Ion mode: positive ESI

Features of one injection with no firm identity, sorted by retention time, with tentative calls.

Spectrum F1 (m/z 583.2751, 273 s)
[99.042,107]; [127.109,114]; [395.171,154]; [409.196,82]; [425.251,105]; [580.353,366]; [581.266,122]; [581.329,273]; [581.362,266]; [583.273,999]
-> No confident match or formula.

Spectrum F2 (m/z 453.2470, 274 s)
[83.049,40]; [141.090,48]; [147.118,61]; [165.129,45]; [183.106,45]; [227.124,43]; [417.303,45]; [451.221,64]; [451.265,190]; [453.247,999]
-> Low-mass fragments fit 83.049 C5H7O+.

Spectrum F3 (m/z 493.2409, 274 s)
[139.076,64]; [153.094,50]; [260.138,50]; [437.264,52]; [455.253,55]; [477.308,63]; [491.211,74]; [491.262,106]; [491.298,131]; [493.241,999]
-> Ion formula probably C24H38NaO9+. This ion alone may not settle the call.

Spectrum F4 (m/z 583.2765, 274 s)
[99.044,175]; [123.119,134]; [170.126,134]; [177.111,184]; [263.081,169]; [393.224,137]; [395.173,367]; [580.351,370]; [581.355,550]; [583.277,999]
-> Low-mass fragments fit 99.044 C5H7O2+.

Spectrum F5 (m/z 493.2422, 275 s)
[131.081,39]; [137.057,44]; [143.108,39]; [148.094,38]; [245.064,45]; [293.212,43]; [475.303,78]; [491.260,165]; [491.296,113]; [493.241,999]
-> Ion formula probably C24H38NaO9+. This ion alone may not settle the call.

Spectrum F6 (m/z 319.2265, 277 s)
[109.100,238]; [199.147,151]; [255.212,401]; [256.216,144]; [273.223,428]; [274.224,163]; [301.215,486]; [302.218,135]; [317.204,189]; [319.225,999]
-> Composition C20H31O3+; not identified further. This scan alone may not settle the call.

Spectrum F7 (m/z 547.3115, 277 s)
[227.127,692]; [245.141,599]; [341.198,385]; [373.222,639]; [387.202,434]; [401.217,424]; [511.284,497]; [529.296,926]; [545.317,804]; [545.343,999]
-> No annotation.

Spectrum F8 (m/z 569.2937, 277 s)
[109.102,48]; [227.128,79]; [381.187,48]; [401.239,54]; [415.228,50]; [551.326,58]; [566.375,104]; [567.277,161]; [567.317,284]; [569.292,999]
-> Not annotated.

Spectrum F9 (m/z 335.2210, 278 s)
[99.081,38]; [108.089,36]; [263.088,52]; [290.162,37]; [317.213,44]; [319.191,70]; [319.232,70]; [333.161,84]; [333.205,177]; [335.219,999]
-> Composition C20H31O4+; not identified further.

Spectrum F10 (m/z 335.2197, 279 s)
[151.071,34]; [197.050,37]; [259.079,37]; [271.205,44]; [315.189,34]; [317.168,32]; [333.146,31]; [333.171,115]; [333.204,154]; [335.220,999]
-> Ion formula probably C18H32NaO4+.

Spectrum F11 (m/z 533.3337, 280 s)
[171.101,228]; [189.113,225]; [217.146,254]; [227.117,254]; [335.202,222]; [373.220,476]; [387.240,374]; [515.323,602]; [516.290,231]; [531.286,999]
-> Ion formula probably C27H49O10+. This scan alone may not settle the call.

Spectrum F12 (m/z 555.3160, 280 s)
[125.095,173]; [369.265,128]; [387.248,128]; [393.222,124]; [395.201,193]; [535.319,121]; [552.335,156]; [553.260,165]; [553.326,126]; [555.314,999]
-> Ion formula probably C27H48NaO10+. This ion alone may not settle the call.

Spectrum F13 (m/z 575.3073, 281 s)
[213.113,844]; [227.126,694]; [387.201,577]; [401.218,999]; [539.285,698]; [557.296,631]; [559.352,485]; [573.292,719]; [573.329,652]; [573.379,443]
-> Ion formula probably C28H47O12+. This scan alone may not settle the call.

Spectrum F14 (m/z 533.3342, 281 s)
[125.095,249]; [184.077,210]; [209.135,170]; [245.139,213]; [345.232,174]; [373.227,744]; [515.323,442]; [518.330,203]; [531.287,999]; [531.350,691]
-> Ion formula probably C27H49O10+. This scan alone may not settle the call. Some main peaks are unassigned, so the spectrum may be mixed.

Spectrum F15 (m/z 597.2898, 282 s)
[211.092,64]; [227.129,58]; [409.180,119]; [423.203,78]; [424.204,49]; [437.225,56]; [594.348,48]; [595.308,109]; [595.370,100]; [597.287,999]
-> Ion formula probably C28H46NaO12+. This scan alone may not settle the call.

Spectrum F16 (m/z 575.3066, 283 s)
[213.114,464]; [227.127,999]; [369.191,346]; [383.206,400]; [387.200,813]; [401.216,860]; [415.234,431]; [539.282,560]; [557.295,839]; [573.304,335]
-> Ion formula probably C28H47O12+.
Annotated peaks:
- 227.127 C12H19O4+
- 369.191 C19H29O7+
- 383.206 C20H31O7+
- 387.200 C19H31O8+
- 401.216 C20H33O8+
- 539.282 C28H43O10+ (2 H2O lost)
- 557.295 C28H45O11+ (H2O lost)

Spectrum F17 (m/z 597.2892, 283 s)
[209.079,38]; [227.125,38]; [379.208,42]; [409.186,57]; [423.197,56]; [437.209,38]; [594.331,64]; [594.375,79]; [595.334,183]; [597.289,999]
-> Ion formula probably C28H46NaO12+. This scan alone may not settle the call.

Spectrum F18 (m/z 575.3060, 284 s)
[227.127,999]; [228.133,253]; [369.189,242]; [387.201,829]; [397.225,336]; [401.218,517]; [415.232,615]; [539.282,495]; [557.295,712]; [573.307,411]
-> Ion formula probably C28H47O12+. This scan alone may not settle the call.
Annotated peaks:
- 227.127 C12H19O4+
- 369.189 C19H29O7+
- 387.201 C19H31O8+
- 415.232 C21H35O8+
- 539.282 C28H43O10+ (2 H2O lost)
- 557.295 C28H45O11+ (H2O lost)

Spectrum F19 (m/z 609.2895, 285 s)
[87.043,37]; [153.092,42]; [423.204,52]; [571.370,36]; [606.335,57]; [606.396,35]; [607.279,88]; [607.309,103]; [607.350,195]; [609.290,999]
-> Low-mass fragments fit 87.043 C4H7O2+.

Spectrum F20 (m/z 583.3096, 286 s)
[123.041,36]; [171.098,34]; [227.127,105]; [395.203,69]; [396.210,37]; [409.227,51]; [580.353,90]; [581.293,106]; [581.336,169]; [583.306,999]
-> Composition C28H48NaO11+; not identified further. This ion alone may not settle the call.

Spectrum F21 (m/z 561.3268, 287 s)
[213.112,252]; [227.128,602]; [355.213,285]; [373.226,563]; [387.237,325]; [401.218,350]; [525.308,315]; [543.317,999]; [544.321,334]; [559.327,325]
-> Ion formula probably C28H49O11+.
Annotated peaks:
- 213.112 C11H17O4+
- 387.237 C20H35O7+
- 401.218 C20H33O8+
- 543.317 C28H47O10+ (H2O lost)

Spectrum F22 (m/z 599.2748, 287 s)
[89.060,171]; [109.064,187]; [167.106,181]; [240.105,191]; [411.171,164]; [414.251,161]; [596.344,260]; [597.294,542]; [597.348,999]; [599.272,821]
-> Low-mass fragments fit 89.060 C4H9O2+. Commonly read as 89.060 (polyethylene glycol unit), though other structures fit.

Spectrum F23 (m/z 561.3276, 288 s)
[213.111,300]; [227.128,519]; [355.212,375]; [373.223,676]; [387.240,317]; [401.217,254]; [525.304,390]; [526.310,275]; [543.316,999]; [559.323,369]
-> Ion formula probably C28H49O11+.
Annotated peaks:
- 213.111 C11H17O4+
- 227.128 C12H19O4+
- 401.217 C20H33O8+
- 525.304 C28H45O9+ (2 H2O lost)
- 543.316 C28H47O10+ (H2O lost)

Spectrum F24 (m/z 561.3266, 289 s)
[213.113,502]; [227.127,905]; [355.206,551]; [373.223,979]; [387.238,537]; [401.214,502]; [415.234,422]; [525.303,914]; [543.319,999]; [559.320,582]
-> Composition C28H49O11+; not identified further. This scan alone may not settle the call.

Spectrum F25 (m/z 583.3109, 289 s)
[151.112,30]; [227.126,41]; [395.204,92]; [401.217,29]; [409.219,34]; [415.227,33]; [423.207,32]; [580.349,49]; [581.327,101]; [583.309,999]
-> Ion formula probably C28H48NaO11+. This ion alone may not settle the call.

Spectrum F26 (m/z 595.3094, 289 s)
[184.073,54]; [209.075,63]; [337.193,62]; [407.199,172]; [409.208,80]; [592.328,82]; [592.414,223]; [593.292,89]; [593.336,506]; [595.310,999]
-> Ion formula probably C29H48NaO11+. This ion alone may not settle the call.

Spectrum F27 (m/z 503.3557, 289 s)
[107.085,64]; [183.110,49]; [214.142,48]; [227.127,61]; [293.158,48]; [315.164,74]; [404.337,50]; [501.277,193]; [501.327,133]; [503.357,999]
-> Low-mass fragments fit 107.085 C8H11+.

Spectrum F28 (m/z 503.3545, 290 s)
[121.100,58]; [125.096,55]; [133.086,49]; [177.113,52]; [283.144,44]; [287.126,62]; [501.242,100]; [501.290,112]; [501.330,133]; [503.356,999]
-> Low-mass fragments fit 133.086 C6H13O3+, 125.096 C8H13O+. Commonly read as 133.086 (polyethylene glycol unit), though other structures fit.

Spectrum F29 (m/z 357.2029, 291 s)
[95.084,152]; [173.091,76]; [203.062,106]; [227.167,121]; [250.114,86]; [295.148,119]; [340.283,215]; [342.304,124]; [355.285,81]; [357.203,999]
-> Ion formula probably C20H30NaO4+. This scan alone may not settle the call.

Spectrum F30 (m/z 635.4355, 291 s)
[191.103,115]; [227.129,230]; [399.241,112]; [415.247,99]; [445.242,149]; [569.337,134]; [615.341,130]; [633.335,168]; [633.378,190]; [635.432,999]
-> Not annotated.

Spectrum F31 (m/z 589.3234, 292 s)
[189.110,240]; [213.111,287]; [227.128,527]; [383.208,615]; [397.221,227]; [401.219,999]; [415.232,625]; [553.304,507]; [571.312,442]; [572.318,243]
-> Ion formula probably C29H49O12+. This scan alone may not settle the call.

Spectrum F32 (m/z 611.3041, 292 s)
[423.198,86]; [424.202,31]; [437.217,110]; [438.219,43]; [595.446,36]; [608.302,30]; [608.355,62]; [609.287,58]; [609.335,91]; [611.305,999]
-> Composition C29H48NaO12+; not identified further. This scan alone may not settle the call.

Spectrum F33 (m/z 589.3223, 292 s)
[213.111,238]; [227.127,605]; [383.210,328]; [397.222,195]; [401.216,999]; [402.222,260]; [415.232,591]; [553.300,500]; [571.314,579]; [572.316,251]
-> Ion formula probably C29H49O12+.
Annotated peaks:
- 213.111 C11H17O4+
- 227.127 C12H19O4+
- 397.222 C21H33O7+
- 401.216 C20H33O8+
- 415.232 C21H35O8+
- 553.300 C29H45O10+ (2 H2O lost)

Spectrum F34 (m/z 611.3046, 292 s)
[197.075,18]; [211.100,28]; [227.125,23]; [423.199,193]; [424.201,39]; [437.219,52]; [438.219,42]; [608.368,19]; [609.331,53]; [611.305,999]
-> Ion formula probably C29H48NaO12+.
Annotated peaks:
- 227.125 C10H20NaO4+
- 611.305 C29H48NaO12+ precursor
